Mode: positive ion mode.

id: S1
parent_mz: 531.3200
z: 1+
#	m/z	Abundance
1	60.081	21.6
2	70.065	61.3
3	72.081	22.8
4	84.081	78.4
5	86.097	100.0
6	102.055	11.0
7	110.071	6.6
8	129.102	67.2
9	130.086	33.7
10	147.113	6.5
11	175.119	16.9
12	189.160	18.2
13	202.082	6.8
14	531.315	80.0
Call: Small ions: 130.086 C6H12NO2+, 110.071 C5H8N3+, 102.055 C4H8NO2+, 86.097 C5H12N+, 84.081 C5H10N+, 72.081 C4H10N+, 70.065 C4H8N+, 60.081 C3H10N+. Eluted at 24 s.

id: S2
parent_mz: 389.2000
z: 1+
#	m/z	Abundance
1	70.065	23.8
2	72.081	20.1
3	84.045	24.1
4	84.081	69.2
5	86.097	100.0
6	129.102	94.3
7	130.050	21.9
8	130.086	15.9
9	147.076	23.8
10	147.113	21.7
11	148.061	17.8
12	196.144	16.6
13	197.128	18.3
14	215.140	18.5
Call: Small ions: 147.113 C6H15N2O2+, 147.076 C5H11N2O3+, 130.086 C6H12NO2+, 130.050 C5H8NO3+, 86.097 C5H12N+, 84.081 C5H10N+, 84.045 C4H6NO+, 72.081 C4H10N+, 70.065 C4H8N+. Tentative formulas, best first: C14H30N4NaO7+ 0.09. Eluted at 24 s.

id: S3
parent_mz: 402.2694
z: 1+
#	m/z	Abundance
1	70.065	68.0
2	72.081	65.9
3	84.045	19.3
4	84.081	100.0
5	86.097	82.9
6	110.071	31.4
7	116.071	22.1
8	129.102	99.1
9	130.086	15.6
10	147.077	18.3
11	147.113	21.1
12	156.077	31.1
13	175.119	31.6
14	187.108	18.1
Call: Tentative composition C18H36N5O5+. Eluted at 24 s.
Peaks: 70.065: C4H8N+; 72.081: C4H10N+; 84.045: C4H6NO+; 84.081: C5H10N+; 86.097: C5H12N+; 110.071: C5H8N3+; 116.071: C5H10NO2+; 130.086: C6H12NO2+; 147.077: C5H11N2O3+; 147.113: C6H15N2O2+; 156.077: C6H10N3O2+; 175.119: C6H15N4O2+; 187.108: C8H15N2O3+

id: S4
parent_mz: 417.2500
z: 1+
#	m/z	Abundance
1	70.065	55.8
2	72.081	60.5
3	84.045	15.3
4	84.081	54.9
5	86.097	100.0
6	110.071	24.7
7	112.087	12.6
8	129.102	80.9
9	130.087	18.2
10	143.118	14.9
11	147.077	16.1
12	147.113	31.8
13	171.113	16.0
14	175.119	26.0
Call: Tentative formulas, best first: C22H33N4O4+ 0.73. Top candidate: [M+H]+ of C22H32N4O4. If C22H33N4O4+: fragment formulas: 175.119 C6H15N4O2+, 171.113 C8H15N2O2+, 147.113 C6H15N2O2+, 147.077 C5H11N2O3+, 143.118 C7H15N2O+, 130.087 C6H12NO2+, 112.087 C5H10N3+, 110.071 C5H8N3+, 86.097 C5H12N+, 84.081 C5H10N+, 84.045 C4H6NO+, 72.081 C4H10N+, 70.065 C4H8N+. Eluted at 25 s.

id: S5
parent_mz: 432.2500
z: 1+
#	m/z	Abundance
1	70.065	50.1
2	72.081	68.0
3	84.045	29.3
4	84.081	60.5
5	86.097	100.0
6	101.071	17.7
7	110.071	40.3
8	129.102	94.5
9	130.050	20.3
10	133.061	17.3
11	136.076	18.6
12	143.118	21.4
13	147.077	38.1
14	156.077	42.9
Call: Small ions: 156.077 C6H10N3O2+, 147.077 C5H11N2O3+, 143.118 C7H15N2O+, 136.076 C8H10NO+, 130.050 C5H8NO3+, 110.071 C5H8N3+, 101.071 C4H9N2O+, 86.097 C5H12N+, 84.081 C5H10N+, 84.045 C4H6NO+, 72.081 C4H10N+, 70.065 C4H8N+. Tentative formulas, best first: C23H34N3O5+ 0.17. Eluted at 25 s.

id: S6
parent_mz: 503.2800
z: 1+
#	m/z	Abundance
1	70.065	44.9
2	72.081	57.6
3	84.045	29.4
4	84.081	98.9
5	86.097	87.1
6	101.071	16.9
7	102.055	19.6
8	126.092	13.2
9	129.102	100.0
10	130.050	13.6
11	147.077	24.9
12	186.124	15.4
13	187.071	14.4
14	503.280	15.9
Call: Tentative composition C21H39N6O8+. This ion alone may not settle the call. Eluted at 25 s.
Peaks: 70.065: C4H8N+; 72.081: C4H10N+; 84.045: C4H6NO+; 84.081: C5H10N+; 86.097: C5H12N+; 101.071: C4H9N2O+; 102.055: C4H8NO2+; 126.092: C7H12NO+; 130.050: C5H8NO3+; 147.077: C5H11N2O3+; 186.124: C8H16N3O2+; 187.071: C7H11N2O4+; 503.280: C21H39N6O8+ precursor

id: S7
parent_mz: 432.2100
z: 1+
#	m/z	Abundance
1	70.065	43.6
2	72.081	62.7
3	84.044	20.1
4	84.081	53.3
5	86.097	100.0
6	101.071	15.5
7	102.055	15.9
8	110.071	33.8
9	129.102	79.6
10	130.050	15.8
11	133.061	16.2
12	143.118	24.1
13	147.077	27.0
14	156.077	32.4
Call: C17H30N5O8+; most likely C17H29N5O8 as [M+H]+. No structure assigned. A better scan would help confirm this. Eluted at 26 s.
Ranked candidates for C17H29N5O8 [M+H]+: CC(NC(=O)C(CCC(N)=O)NC(=O)C(N)CC(=O)O)C(=O)NC(C(=O)O)C(C)C (in silico) 15%; other 85%
Peaks: 70.065: C4H8N+; 72.081: C4H10N+; 84.044: C4H6NO+; 84.081: C5H10N+; 86.097: C5H12N+; 101.071: C4H9N2O+; 102.055: C4H8NO2+; 110.071: C5H8N3+; 130.050: C5H8NO3+; 133.061: C4H9N2O3+; 143.118: C7H15N2O+; 147.077: C5H11N2O3+; 156.077: C6H10N3O2+

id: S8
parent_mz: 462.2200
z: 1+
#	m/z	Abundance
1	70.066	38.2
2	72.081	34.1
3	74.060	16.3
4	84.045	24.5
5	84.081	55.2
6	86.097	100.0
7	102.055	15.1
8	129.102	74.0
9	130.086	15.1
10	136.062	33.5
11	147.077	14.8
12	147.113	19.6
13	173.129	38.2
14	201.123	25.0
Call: C18H32N5O9+; most likely C18H31N5O9 as [M+H]+. No structure assigned. Eluted at 26 s.
Peaks: 70.066: C4H8N+; 72.081: C4H10N+; 74.060: C3H8NO+; 84.045: C4H6NO+; 84.081: C5H10N+; 86.097: C5H12N+; 102.055: C4H8NO2+; 130.086: C6H12NO2+; 136.062: C5H6N5+; 147.077: C5H11N2O3+; 147.113: C6H15N2O2+; 173.129: C8H17N2O2+; 201.123: C9H17N2O3+

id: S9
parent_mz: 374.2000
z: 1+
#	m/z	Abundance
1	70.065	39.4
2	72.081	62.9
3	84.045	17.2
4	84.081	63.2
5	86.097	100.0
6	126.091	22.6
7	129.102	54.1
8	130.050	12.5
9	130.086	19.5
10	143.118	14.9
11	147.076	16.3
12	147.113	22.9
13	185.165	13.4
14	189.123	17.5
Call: Small ions: 147.113 C6H15N2O2+, 147.076 C5H11N2O3+, 143.118 C7H15N2O+, 130.086 C6H12NO2+, 130.050 C5H8NO3+, 126.091 C7H12NO+, 86.097 C5H12N+, 84.081 C5H10N+, 84.045 C4H6NO+, 72.081 C4H10N+, 70.065 C4H8N+. Eluted at 28 s.

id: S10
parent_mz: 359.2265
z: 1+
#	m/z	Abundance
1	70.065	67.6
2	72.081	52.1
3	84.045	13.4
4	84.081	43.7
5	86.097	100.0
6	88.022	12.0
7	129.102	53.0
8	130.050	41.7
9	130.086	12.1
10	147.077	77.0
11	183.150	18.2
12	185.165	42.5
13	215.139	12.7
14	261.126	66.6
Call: [M+H]+ of C16H30N4O5; a weak lead is Leu-Val-Gln, CC(C)CC(N)C(=O)NC(C(=O)NC(CCC(N)=O)C(=O)O)C(C)C or something close to it. Eluted at 28 s.
Peaks: 70.065: C4H8N+; 72.081: C4H10N+; 84.045: C4H6NO+; 84.081: C5H10N+; 86.097: C5H12N+; 130.050: C5H8NO3+; 130.086: C6H12NO2+; 147.077: C5H11N2O3+; 183.150: C10H19N2O+; 185.165: C10H21N2O+; 215.139: C10H19N2O3+

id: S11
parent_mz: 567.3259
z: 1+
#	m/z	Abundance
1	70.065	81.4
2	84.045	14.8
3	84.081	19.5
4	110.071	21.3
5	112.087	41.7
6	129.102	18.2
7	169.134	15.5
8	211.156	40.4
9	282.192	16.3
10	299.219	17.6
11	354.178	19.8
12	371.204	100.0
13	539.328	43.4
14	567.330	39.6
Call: Small ions: 169.134 C9H17N2O+, 112.087 C5H10N3+, 110.071 C5H8N3+, 84.081 C5H10N+, 84.045 C4H6NO+, 70.065 C4H8N+. Eluted at 28 s.

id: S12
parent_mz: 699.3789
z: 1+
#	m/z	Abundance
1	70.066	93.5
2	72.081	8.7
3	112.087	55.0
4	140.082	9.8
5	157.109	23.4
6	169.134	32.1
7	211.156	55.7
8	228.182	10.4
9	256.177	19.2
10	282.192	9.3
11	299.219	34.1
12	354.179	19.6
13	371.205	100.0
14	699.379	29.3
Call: Small ions: 169.134 C9H17N2O+, 112.087 C5H10N3+, 72.081 C4H10N+, 70.066 C4H8N+. Eluted at 29 s.

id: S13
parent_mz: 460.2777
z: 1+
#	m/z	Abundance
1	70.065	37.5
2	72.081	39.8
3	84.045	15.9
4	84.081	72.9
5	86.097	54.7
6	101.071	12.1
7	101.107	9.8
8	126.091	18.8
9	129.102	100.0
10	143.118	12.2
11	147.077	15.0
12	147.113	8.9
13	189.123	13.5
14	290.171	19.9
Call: Tentative composition C20H38N5O7+. A better scan would help confirm this. Eluted at 29 s.
Peaks: 70.065: C4H8N+; 72.081: C4H10N+; 84.045: C4H6NO+; 84.081: C5H10N+; 86.097: C5H12N+; 101.071: C4H9N2O+; 101.107: C5H13N2+; 126.091: C7H12NO+; 143.118: C7H15N2O+; 147.077: C5H11N2O3+; 147.113: C6H15N2O2+; 189.123: C8H17N2O3+; 290.171: C12H24N3O5+

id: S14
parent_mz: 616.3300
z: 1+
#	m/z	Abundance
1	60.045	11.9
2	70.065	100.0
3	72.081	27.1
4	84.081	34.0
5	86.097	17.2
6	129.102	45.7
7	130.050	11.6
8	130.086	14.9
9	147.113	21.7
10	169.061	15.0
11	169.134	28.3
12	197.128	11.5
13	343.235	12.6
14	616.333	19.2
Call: C26H46N7O10+; most likely C26H45N7O10 as [M+H]+. No structure assigned. Likely class: Polypeptides. Eluted at 30 s.
Ranked candidates for C26H45N7O10 [M+H]+: CC(=O)NC(CO)C(=O)NCC(=O)NC(CO)C(=O)N1CCCC1C(=O)NC(C(=O)NC(CCCCN)C(=O)O)C(C)C (in silico) 20%; other 80%
Peaks: 60.045: C2H6NO+; 70.065: C4H8N+; 72.081: C4H10N+; 84.081: C5H10N+; 86.097: C5H12N+; 130.050: C5H8NO3+; 130.086: C6H12NO2+; 147.113: C6H15N2O2+; 169.061: C7H9N2O3+; 169.134: C9H17N2O+; 197.128: C10H17N2O2+; 343.235: C16H31N4O4+; 616.333: C26H46N7O10+ precursor

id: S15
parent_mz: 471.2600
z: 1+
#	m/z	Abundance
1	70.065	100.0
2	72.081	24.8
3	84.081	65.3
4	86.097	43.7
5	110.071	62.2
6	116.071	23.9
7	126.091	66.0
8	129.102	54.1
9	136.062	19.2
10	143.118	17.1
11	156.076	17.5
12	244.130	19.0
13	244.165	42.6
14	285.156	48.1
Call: Small ions: 156.076 C6H10N3O2+, 143.118 C7H15N2O+, 136.062 C5H6N5+, 126.091 C7H12NO+, 116.071 C5H10NO2+, 110.071 C5H8N3+, 86.097 C5H12N+, 84.081 C5H10N+, 72.081 C4H10N+, 70.065 C4H8N+. Tentative formulas, best first: C25H35N4O5+ 0.17. Eluted at 30 s.

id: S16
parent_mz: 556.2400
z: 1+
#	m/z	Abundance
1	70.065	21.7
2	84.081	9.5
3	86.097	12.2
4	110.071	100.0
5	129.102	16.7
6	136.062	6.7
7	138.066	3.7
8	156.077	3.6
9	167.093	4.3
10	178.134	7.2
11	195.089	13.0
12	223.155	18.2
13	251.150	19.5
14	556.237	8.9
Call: Small ions: 136.062 C5H6N5+, 110.071 C5H8N3+, 86.097 C5H12N+, 84.081 C5H10N+, 70.065 C4H8N+. Eluted at 31 s.

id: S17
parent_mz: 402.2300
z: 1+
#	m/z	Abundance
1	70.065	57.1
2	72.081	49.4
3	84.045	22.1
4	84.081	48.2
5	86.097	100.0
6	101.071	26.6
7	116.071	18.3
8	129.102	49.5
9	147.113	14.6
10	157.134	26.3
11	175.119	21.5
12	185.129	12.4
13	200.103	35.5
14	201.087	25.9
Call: Small ions: 157.134 C8H17N2O+, 147.113 C6H15N2O2+, 116.071 C5H10NO2+, 101.071 C4H9N2O+, 86.097 C5H12N+, 84.081 C5H10N+, 84.045 C4H6NO+, 72.081 C4H10N+, 70.065 C4H8N+. Eluted at 32 s.

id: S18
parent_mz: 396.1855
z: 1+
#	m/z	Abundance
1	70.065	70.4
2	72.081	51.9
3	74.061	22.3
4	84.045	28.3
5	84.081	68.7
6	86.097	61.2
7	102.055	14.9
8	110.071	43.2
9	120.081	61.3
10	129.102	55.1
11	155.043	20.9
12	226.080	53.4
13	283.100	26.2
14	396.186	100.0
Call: C15H27N5NaO6+; most likely C15H27N5O6 as [M+Na]+. No structure assigned. This ion alone may not settle the call. Eluted at 32 s.
Peaks: 70.065: C4H8N+; 72.081: C4H10N+; 74.061: C3H8NO+; 84.045: C4H6NO+; 84.081: C5H10N+; 86.097: C5H12N+; 102.055: C4H8NO2+; 110.071: C5H8N3+; 120.081: C8H10N+; 155.043: C4H8N2NaO3+; 226.080: C7H13N3NaO4+; 283.100: C9H16N4NaO5+; 396.186: C15H27N5NaO6+ precursor

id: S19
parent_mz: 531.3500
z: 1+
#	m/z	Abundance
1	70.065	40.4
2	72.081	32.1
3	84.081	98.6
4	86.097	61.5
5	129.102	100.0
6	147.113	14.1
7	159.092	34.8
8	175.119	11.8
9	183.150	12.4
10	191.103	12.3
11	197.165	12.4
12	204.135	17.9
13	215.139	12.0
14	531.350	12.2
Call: C24H47N6O7+; most likely C24H46N6O7 as [M+H]+. No structure assigned. Likely class: Carboxylic acids and derivatives. Eluted at 33 s.
Peaks: 70.065: C4H8N+; 72.081: C4H10N+; 84.081: C5H10N+; 86.097: C5H12N+; 147.113: C6H15N2O2+; 159.092: C10H11N2+; 175.119: C6H15N4O2+; 183.150: C10H19N2O+; 191.103: C7H15N2O4+; 197.165: C11H21N2O+; 204.135: C8H18N3O3+; 215.139: C10H19N2O3+; 531.350: C24H47N6O7+ precursor

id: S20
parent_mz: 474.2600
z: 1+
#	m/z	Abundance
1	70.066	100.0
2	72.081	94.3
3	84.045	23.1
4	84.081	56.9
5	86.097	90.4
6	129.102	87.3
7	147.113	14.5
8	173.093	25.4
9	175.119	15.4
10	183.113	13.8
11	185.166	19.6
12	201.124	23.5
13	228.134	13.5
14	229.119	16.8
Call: Tentative composition C25H36N3O6+. A better scan would help confirm this. Eluted at 33 s.
Ranked candidates for C25H35N3O6 [M+H]+: CC(C)N(CC(O)COc1ccc(CC(N)=O)cc1)CC(O)COc1ccc(CC(N)=O)cc1 25%; other 75%
Peaks: 70.066: C4H8N+; 72.081: C4H10N+; 84.045: C4H6NO+; 84.081: C5H10N+; 86.097: C5H12N+; 147.113: C6H15N2O2+; 173.093: C7H13N2O3+; 183.113: C9H15N2O2+; 185.166: C10H21N2O+; 201.124: C9H17N2O3+; 228.134: C10H18N3O3+; 229.119: C10H17N2O4+

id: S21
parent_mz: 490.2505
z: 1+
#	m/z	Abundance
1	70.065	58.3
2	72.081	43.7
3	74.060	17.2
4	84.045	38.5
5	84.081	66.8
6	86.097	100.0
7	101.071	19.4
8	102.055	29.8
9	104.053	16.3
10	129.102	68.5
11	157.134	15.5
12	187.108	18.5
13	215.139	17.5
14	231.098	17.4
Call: C20H36N5O9+; most likely C20H35N5O9 as [M+H]+. No structure assigned. A better scan would help confirm this. Eluted at 33 s.
Peaks: 70.065: C4H8N+; 72.081: C4H10N+; 74.060: C3H8NO+; 84.045: C4H6NO+; 84.081: C5H10N+; 86.097: C5H12N+; 101.071: C4H9N2O+; 102.055: C4H8NO2+; 157.134: C8H17N2O+; 187.108: C8H15N2O3+; 215.139: C10H19N2O3+; 231.098: C9H15N2O5+

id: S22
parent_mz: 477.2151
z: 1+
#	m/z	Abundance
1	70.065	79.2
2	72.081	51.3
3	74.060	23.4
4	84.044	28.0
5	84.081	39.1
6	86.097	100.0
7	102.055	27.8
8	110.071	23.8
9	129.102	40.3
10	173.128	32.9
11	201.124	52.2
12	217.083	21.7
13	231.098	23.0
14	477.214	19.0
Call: C18H33N6O7S+; most likely C18H32N6O7S as [M+H]+. No structure assigned. A better scan would help confirm this. Eluted at 33 s.
Peaks: 70.065: C4H8N+; 72.081: C4H10N+; 74.060: C3H8NO+; 84.044: C4H6NO+; 84.081: C5H10N+; 86.097: C5H12N+; 102.055: C4H8NO2+; 110.071: C5H8N3+; 173.128: C8H17N2O2+; 201.124: C9H17N2O3+; 477.214: C18H33N6O7S+ precursor

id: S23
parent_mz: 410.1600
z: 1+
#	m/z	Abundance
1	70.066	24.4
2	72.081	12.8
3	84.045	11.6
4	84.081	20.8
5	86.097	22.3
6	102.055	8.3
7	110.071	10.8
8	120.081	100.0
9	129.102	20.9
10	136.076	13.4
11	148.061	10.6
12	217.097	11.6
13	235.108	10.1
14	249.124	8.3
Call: Small ions: 136.076 C8H10NO+, 120.081 C8H10N+, 110.071 C5H8N3+, 102.055 C4H8NO2+, 86.097 C5H12N+, 84.081 C5H10N+, 84.045 C4H6NO+, 72.081 C4H10N+, 70.066 C4H8N+. Eluted at 33 s.

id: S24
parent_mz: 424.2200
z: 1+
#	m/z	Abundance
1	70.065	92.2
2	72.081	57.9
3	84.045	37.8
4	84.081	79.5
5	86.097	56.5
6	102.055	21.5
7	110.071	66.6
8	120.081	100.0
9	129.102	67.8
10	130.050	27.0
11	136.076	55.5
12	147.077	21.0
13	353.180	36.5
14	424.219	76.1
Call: Small ions: 147.077 C5H11N2O3+, 136.076 C8H10NO+, 130.050 C5H8NO3+, 120.081 C8H10N+, 110.071 C5H8N3+, 102.055 C4H8NO2+, 86.097 C5H12N+, 84.081 C5H10N+, 84.045 C4H6NO+, 72.081 C4H10N+, 70.065 C4H8N+. Eluted at 34 s.

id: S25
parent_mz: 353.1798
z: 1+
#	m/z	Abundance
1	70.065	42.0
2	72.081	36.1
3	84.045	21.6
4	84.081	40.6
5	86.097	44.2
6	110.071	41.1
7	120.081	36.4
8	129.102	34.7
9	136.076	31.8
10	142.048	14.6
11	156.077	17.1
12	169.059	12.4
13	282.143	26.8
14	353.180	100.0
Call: C14H26N4NaO5+; most likely C14H26N4O5 as [M+Na]+. No structure assigned. This ion alone may not settle the call. Eluted at 34 s.
Peaks: 70.065: C4H8N+; 72.081: C4H10N+; 84.045: C4H6NO+; 84.081: C5H10N+; 86.097: C5H12N+; 110.071: C5H8N3+; 120.081: C8H10N+; 136.076: C8H10NO+; 142.048: C4H9NNaO3+; 156.077: C6H10N3O2+; 169.059: C5H10N2NaO3+; 282.143: C11H21N3NaO4+ (C3H5NO lost); 353.180: C14H26N4NaO5+ precursor

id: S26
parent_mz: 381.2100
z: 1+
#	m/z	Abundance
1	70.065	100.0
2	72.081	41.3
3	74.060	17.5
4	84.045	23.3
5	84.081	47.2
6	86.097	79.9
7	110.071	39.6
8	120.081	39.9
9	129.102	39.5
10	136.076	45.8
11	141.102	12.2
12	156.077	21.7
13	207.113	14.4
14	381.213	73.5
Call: Small ions: 156.077 C6H10N3O2+, 141.102 C7H13N2O+, 136.076 C8H10NO+, 120.081 C8H10N+, 110.071 C5H8N3+, 86.097 C5H12N+, 84.081 C5H10N+, 84.045 C4H6NO+, 74.060 C3H8NO+, 72.081 C4H10N+, 70.065 C4H8N+. Eluted at 34 s.

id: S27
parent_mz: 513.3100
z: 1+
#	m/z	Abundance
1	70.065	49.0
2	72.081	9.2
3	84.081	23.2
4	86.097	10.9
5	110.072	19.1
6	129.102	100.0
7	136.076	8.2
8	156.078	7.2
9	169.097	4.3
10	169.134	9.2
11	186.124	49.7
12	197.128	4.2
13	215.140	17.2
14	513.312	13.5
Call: Small ions: 169.134 C9H17N2O+, 136.076 C8H10NO+, 110.072 C5H8N3+, 86.097 C5H12N+, 84.081 C5H10N+, 72.081 C4H10N+, 70.065 C4H8N+. Tentative formulas, best first: C25H45N4O5S+ 0.17. Eluted at 34 s.

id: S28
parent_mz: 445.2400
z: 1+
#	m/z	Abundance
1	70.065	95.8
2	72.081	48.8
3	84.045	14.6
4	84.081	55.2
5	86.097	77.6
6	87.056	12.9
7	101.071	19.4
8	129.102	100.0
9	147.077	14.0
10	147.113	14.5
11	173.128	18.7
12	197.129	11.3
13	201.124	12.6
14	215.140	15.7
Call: C18H33N6O7+; most likely C18H32N6O7 as [M+H]+. No structure assigned. A better scan would help confirm this. Eluted at 35 s.
Ranked candidates for C18H32N6O7 [M+H]+: CC(N)C(=O)NC(CC(N)=O)C(=O)NC(C(=O)NC(C)C(=O)NC(C)C(=O)O)C(C)C (in silico) 12%; other 88%
Peaks: 70.065: C4H8N+; 72.081: C4H10N+; 84.045: C4H6NO+; 84.081: C5H10N+; 86.097: C5H12N+; 87.056: C3H7N2O+; 101.071: C4H9N2O+; 147.077: C5H11N2O3+; 147.113: C6H15N2O2+; 173.128: C8H17N2O2+; 197.129: C10H17N2O2+; 201.124: C9H17N2O3+; 215.140: C10H19N2O3+

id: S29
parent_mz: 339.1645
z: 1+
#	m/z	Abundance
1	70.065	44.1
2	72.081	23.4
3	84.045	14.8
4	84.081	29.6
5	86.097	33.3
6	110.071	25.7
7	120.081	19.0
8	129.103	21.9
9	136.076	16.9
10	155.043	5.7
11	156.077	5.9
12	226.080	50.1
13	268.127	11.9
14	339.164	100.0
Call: Tentative composition C13H24N4NaO5+. Eluted at 35 s.
Peaks: 70.065: C4H8N+; 72.081: C4H10N+; 84.045: C4H6NO+; 84.081: C5H10N+; 86.097: C5H12N+; 110.071: C5H8N3+; 120.081: C8H10N+; 136.076: C8H10NO+; 155.043: C4H8N2NaO3+; 156.077: C6H10N3O2+; 226.080: C7H13N3NaO4+; 268.127: C10H19N3NaO4+ (C3H5NO lost); 339.164: C13H24N4NaO5+ precursor

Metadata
Source: Mus musculus
Acquired on: Q Exactive
Preparation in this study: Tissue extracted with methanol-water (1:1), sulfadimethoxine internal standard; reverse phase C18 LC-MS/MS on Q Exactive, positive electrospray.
Extract: methanol-water (1:1)
Method: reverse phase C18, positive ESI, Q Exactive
Material: duodenum
Dataset: ABX 3D Mouse Plates 1-16
MassIVE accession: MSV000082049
